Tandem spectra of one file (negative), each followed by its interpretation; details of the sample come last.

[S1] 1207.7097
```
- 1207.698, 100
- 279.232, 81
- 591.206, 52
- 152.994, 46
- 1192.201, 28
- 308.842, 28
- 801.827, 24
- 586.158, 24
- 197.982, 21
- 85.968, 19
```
Tentative composition C63H110NaO16P2-. This ion alone may not settle the call. RT = 676 s Energy setting: 25.

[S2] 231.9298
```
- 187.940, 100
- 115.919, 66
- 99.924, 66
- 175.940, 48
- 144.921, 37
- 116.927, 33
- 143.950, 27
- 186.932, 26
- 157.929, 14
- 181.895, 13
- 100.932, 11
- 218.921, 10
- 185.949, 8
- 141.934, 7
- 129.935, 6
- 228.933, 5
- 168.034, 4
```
Likely inorganic or metal-containing ion. RT = 677 s Energy setting: 25.

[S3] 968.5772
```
- 112.984, 100
- 180.971, 8 = CH4F2O6P-
```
Tentative composition C49H86F3NO12P-. This ion alone may not settle the call. RT = 681 s Energy setting: 25.

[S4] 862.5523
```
- 331.262, 100 = C22H35O2-
- 794.567, 53 = C45H81NO8P- loss of CHNaO2
- 283.263, 36
- 279.232, 10 = C18H31O2-
- 480.308, 9
- 102.955, 5 = HNaO3P-
- 423.403, 5
- 331.194, 4
- 129.880, 4
- 429.078, 4
```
Likely the lipid PE 40:4 (C45H82NO8P, [M-H+HCOONa]-). This ion alone may not settle the call. RT = 682 s Energy setting: 25.

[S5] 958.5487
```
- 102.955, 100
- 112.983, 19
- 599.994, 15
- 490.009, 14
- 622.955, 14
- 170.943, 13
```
Tentative composition C52H80NO15-. A better scan would help confirm this. Much of the strong signal is not assigned to this ion. RT = 682 s Energy setting: 25.

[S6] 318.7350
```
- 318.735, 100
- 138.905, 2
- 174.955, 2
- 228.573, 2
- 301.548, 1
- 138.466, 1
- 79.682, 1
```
Likely inorganic or metal-containing ion. A better scan would help confirm this. RT = 683 s Energy setting: 25.

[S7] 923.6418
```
- 112.984, 100 = C2H2NaO4-
- 795.632, 17
- 227.287, 14
- 123.946, 8
- 349.386, 8
- 458.699, 7
- 80.898, 7
```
Tentative composition C49H93N2NaO10P-. This ion alone may not settle the call. RT = 685 s Energy setting: 25.

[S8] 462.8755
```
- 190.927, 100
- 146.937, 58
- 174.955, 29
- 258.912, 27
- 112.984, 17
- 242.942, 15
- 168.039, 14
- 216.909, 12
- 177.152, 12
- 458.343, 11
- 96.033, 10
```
Likely inorganic or metal-containing ion. RT = 686 s Energy setting: 25.

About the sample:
Source: Mus musculus
Acquired on: Thermo Q Exactive Plus Orbitrap
Sample: time: 16 weeks; material: liver; genotype: LBP overexpression knock-in (LBP KI/KI); treatment: high-fat diet; method: negative mode, reversed phase C18
Title: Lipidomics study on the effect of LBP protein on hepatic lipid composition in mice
